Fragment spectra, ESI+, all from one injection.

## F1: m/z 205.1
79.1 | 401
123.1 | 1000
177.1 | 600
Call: Likely inorganic or metal-containing ion. A better scan would help confirm this. Retention time: 9.8 min.

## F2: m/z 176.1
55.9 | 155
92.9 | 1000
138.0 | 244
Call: Likely inorganic or metal-containing ion. A better scan would help confirm this. Retention time: 9.7 min.

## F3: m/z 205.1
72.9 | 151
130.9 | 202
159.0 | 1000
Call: Likely inorganic or metal-containing ion. A better scan would help confirm this. Retention time: 9.7 min.

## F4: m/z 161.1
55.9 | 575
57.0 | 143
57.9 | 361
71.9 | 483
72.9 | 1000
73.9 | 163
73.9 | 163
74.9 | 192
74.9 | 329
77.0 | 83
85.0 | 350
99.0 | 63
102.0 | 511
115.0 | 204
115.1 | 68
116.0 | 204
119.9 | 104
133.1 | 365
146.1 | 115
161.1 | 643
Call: Likely inorganic or metal-containing ion. A better scan would help confirm this. Retention time: 9.8 min.

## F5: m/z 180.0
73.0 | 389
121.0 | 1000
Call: Likely inorganic or metal-containing ion. A better scan would help confirm this. Retention time: 9.8 min.

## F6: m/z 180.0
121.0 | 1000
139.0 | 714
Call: Likely inorganic or metal-containing ion. A better scan would help confirm this. Retention time: 9.8 min.

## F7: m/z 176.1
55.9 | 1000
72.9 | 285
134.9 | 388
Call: Likely inorganic or metal-containing ion. A better scan would help confirm this. Retention time: 9.7 min.

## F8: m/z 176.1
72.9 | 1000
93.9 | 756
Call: Likely inorganic or metal-containing ion. A better scan would help confirm this. Retention time: 9.8 min.

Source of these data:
Mass spectrometer: ABI Sciex 5600 TripleTOF
Run type: standard
This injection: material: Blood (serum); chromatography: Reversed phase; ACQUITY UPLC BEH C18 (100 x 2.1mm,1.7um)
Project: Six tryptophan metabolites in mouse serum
